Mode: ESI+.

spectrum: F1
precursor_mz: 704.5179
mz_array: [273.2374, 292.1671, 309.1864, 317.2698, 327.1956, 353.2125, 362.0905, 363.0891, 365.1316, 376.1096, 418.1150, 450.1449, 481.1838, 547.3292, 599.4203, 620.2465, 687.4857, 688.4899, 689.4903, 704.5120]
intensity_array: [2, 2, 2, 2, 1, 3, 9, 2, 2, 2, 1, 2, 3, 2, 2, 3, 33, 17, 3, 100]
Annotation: Likely formula C34H70O13 ([M+NH4]+, ion C34H74NO13+). Class: Organooxygen compounds. A better scan would help confirm this. Eluted at 1387 s.
Candidates for C34H70O13 [M+NH4]+, with the chance of each: 0.43 CCCCCCCCCCOCCOCCOCCOCCOCCOCCOCCOCCOCCOCCOCCOCCO | 0.57 not listed
Peaks: 704.5120: C34H74NO13+ precursor | 687.4857: C34H71O13+ | 547.3292: C24H51O13+ | 327.1956: C21H27O3+ | 292.1671: C20H22NO+

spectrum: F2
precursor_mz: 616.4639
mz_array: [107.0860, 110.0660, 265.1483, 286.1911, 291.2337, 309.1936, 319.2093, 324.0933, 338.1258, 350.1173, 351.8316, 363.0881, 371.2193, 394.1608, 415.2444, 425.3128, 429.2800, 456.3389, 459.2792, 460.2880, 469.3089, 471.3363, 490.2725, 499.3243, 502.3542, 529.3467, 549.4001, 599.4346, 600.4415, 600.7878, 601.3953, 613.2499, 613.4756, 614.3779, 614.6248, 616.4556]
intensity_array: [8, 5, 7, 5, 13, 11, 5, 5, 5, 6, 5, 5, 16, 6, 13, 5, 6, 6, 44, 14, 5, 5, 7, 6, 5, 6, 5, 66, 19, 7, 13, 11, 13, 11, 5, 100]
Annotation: Likely formula C30H62O11 ([M+NH4]+, ion C30H66NO11+). Class: Organooxygen compounds. A better scan would help confirm this. Eluted at 1389 s.
Candidates for C30H62O11 [M+NH4]+, with the chance of each: 0.47 CCCCCCCCCCOCCOCCOCCOCCOCCOCCOCCOCCOCCOCCO | 0.53 not listed
Peaks: 616.4556: C30H66NO11+ precursor | 599.4346: C30H63O11+ | 549.4001: C29H57O9+ | 459.2792: C20H43O11+ | 425.3128: C21H45O8+ | 319.2093: C16H31O6+ | 291.2337: C19H31O2+ | 107.0860: C8H11+

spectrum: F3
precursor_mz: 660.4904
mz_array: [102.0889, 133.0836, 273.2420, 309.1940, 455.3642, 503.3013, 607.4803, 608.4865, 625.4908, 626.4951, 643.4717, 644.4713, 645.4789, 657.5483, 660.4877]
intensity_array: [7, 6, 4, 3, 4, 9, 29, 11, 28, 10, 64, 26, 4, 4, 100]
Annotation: Ion formula probably C32H70NO12+. A better scan would help confirm this. Eluted at 1393 s.

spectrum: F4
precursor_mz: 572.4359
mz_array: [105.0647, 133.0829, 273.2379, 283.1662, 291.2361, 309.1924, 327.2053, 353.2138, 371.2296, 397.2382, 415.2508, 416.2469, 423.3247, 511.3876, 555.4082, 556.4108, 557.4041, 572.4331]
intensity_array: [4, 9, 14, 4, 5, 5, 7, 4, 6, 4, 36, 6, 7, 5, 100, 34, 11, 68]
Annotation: Likely formula C28H58O10 ([M+NH4]+, ion C28H62NO10+). Class: Organooxygen compounds. Eluted at 1400 s.
Candidates for C28H58O10 [M+NH4]+, with the chance of each: 0.49 CCCCCCCCCCOCCOCCOCCOCCOCCOCCOCCOCCOCCO | 0.04 CC(C)CCCCCCCOCCOCCOCCOCCOCCOCCOCCOCCOCCO | 0.47 not listed
Peaks: 572.4331: C28H62NO10+ precursor | 555.4082: C28H59O10+ | 511.3876: C26H55O9+ | 423.3247: C22H47O7+ | 416.2469: C17H38NO10+ | 415.2508: C18H39O10+ | 371.2296: C16H35O9+ | 283.1662: C19H23O2+ | 273.2379: C16H33O3+

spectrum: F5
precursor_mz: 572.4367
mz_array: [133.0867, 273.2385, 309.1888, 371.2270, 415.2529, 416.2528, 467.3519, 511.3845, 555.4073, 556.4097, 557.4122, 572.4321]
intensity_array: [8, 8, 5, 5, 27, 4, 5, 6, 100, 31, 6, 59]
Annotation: Likely formula C28H58O10 ([M+NH4]+, ion C28H62NO10+). Class: Organooxygen compounds. Eluted at 1402 s.
Candidates for C28H58O10 [M+NH4]+, with the chance of each: 0.49 CCCCCCCCCCOCCOCCOCCOCCOCCOCCOCCOCCOCCO | 0.04 CC(C)CCCCCCCOCCOCCOCCOCCOCCOCCOCCOCCOCCO | 0.47 not listed
Peaks: 572.4321: C28H62NO10+ precursor | 555.4073: C28H59O10+ | 511.3845: C26H55O9+ | 467.3519: C24H51O8+ | 415.2529: C18H39O10+ | 371.2270: C16H35O9+ | 309.1888: C14H29O7+ | 273.2385: C16H33O3+ | 133.0867: C6H13O3+

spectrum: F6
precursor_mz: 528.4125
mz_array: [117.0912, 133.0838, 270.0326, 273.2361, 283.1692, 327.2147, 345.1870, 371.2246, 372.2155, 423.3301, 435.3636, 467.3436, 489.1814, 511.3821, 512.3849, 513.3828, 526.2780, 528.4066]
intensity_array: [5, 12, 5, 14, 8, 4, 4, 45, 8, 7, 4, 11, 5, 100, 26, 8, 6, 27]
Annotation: Likely formula C26H54O9 ([M+NH4]+, ion C26H58NO9+). Class: Organooxygen compounds. A better scan would help confirm this. Eluted at 1404 s.
Candidates for C26H54O9 [M+NH4]+, with the chance of each: 0.43 CCCCCCCCCCOCCOCCOCCOCCOCCOCCOCCOCCO | 0.04 CC(C)CCCCCCCOCCOCCOCCOCCOCCOCCOCCOCCO | 0.04 CCCCCC(CCC)COCCOCCOCCOCCOCCOCCOCCOCCO | 0.49 not listed
Peaks: 528.4066: C26H58NO9+ precursor | 511.3821: C26H55O9+ | 435.3636: C24H51O6+ | 423.3301: C22H47O7+ | 371.2246: C16H35O9+ | 133.0838: C6H13O3+ | 117.0912: C6H13O2+

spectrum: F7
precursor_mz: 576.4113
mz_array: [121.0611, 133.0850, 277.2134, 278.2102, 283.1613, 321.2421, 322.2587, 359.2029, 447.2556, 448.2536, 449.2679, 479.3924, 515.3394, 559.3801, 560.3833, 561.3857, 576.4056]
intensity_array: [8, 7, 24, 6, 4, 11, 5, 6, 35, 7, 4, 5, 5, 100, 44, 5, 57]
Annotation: Ion formula probably C30H58NO9+. Eluted at 1424 s.
Peaks: 576.4056: C30H58NO9+ precursor | 559.3801: C30H55O9+ | 479.3924: C26H55O7+ | 449.2679: C22H41O9+ | 448.2536: C21H38NO9+ | 447.2556: C22H39O9+ | 359.2029: C18H31O7+ | 322.2587: C16H36NO5+ | 278.2102: C17H28NO2+ | 277.2134: C18H29O2+ | 133.0850: C6H13O3+

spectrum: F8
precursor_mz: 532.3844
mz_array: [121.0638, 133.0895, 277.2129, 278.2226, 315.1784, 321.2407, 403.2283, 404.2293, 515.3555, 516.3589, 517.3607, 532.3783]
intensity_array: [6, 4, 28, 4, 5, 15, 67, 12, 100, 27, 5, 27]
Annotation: Tentatively CC(C)(C)CC(C)(C)c1ccc(OCCOCCOCCOCCOCCOCCOCCO)cc1 (C28H50O8, [M+NH4]+). Class: Benzene and substituted derivatives. Eluted at 1430 s.
Candidates for C28H50O8 [M+NH4]+, with the chance of each: 0.63 CC(C)(C)CC(C)(C)c1ccc(OCCOCCOCCOCCOCCOCCOCCO)cc1 | 0.03 CCCCCC(C)(C)c1ccc(OCCOCCOCCOCCOCCOCCOCCO)cc1 | 0.34 not listed
Peaks: 532.3783: C28H54NO8+ precursor | 515.3555: C28H51O8+ | 403.2283: C20H35O8+ | 315.1784: C16H27O6+ | 277.2129: C18H29O2+ | 121.0638: C8H9O+

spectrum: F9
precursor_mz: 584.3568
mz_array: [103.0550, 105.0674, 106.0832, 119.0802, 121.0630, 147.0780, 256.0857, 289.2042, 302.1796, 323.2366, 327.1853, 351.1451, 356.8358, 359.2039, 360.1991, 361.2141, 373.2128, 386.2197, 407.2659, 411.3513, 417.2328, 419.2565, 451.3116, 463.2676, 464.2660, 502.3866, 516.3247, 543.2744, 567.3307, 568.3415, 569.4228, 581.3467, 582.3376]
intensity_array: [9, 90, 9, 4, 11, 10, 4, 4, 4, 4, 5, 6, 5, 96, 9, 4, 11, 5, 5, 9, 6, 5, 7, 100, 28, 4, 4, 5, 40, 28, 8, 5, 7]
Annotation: Mass differences fit NH3 to 567.3307. Eluted at 1452 s.

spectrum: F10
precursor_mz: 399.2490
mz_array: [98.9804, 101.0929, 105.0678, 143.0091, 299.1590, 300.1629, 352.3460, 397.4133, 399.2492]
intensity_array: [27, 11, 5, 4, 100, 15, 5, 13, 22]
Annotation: Tentatively Tri(butoxyethyl)phosphate, CCCCOCCOP(=O)(OCCOCCCC)OCCOCCCC (C18H39O7P, [M+H]+). Class: Organic phosphoric acids and derivatives. Eluted at 1454 s.
Candidates for C18H39O7P [M+H]+, with the chance of each: 0.66 Tri(butoxyethyl)phosphate, CCCCOCCOP(=O)(OCCOCCCC)OCCOCCCC | 0.34 not listed
Peaks: 399.2492: C18H40O7P+ precursor | 299.1590: C12H28O6P+ | 143.0091: C2H8O5P+ | 105.0678: C8H9+

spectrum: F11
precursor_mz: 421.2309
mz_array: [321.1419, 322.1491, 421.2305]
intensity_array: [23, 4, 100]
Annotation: Tentatively Tri(butoxyethyl)phosphate, CCCCOCCOP(=O)(OCCOCCCC)OCCOCCCC (C18H39O7P, [M+Na]+). Eluted at 1454 s.
Candidates for C18H39O7P [M+Na]+, with the chance of each: 0.69 Tri(butoxyethyl)phosphate, CCCCOCCOP(=O)(OCCOCCCC)OCCOCCCC | 0.31 not listed
Peaks: 421.2305: C18H39NaO7P+ precursor | 321.1419: C12H27NaO6P+

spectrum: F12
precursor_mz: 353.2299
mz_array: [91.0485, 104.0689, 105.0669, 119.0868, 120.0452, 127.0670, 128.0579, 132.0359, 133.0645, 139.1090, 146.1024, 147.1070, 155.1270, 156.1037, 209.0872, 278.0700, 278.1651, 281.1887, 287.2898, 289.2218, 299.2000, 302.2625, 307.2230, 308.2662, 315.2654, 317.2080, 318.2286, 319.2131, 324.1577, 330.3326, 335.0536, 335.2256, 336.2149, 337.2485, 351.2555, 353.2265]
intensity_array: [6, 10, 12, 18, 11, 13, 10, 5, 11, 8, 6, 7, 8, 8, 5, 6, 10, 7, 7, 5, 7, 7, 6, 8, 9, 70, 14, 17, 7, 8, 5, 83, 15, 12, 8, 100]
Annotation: Likely formula C20H32O5 ([M+H]+, ion C20H33O5+). Eluted at 1492 s.

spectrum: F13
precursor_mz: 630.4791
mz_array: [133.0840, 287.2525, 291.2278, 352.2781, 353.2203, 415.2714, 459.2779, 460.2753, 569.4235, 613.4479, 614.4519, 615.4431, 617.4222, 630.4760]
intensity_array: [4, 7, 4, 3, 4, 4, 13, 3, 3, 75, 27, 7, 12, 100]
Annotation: Likely formula C31H64O11 ([M+NH4]+, ion C31H68NO11+). Eluted at 1503 s.
Candidates for C31H64O11 [M+NH4]+, with the chance of each: 0.51 CCCCCCCCCCCOCCOCCOCCOCCOCCOCCOCCOCCOCCOCCO | 0.49 not listed
Peaks: 630.4760: C31H68NO11+ precursor | 613.4479: C31H65O11+ | 569.4235: C29H61O10+ | 460.2753: C19H42NO11+ | 459.2779: C20H43O11+ | 291.2278: C19H31O2+ | 133.0840: C6H13O3+

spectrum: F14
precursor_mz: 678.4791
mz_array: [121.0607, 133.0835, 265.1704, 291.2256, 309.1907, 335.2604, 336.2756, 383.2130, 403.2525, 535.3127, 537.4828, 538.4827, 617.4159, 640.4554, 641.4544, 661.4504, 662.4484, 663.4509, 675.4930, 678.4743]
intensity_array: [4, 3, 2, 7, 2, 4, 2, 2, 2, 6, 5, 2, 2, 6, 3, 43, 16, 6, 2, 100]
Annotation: Composition C35H68NO11+; not identified further. A better scan would help confirm this. Eluted at 1506 s.
Peaks: 678.4743: C35H68NO11+ precursor | 662.4484: C34H64NO11+ | 661.4504: C35H65O11+ | 640.4554: C32H66NO11+ | 617.4159: C33H61O10+ | 538.4827: C33H64NO4+ | 537.4828: C34H65O4+ | 535.3127: C26H47O11+ | 336.2756: C17H38NO5+ | 309.1907: C14H29O7+ | 133.0835: C6H13O3+

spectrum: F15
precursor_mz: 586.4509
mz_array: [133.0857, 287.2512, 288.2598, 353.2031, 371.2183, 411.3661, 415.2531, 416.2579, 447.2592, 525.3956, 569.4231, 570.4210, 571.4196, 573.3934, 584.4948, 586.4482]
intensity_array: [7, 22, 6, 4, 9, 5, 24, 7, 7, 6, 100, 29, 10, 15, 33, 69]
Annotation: Ion formula probably C29H64NO10+. Class: Organooxygen compounds. A better scan would help confirm this. Eluted at 1511 s.
Peaks: 586.4482: C29H64NO10+ precursor | 570.4210: C28H60NO10+ | 569.4231: C29H61O10+ | 525.3956: C27H57O9+ | 415.2531: C18H39O10+ | 133.0857: C6H13O3+

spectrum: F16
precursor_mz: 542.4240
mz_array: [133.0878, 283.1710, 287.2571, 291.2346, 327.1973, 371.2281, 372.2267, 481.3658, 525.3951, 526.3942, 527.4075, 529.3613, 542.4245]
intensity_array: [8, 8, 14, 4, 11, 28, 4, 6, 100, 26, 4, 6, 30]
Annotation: Ion formula probably C27H60NO9+. Eluted at 1517 s.
Peaks: 542.4245: C27H60NO9+ precursor | 526.3942: C26H56NO9+ | 525.3951: C27H57O9+ | 481.3658: C25H53O8+ | 371.2281: C16H35O9+ | 327.1973: C14H31O8+ | 287.2571: C17H35O3+

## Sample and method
Organism: Streptomyces fradiae
Mass spectrometer: micrOTOF-Q II
Sample: insecticidal activity class: A; medium: A1 liquid medium; extract: ethyl acetate; method: C18 reverse phase, ESI positive, micrOTOF-Q II; material: bacterial culture extract
Data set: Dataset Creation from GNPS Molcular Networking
Tags: Marine, Bacteria
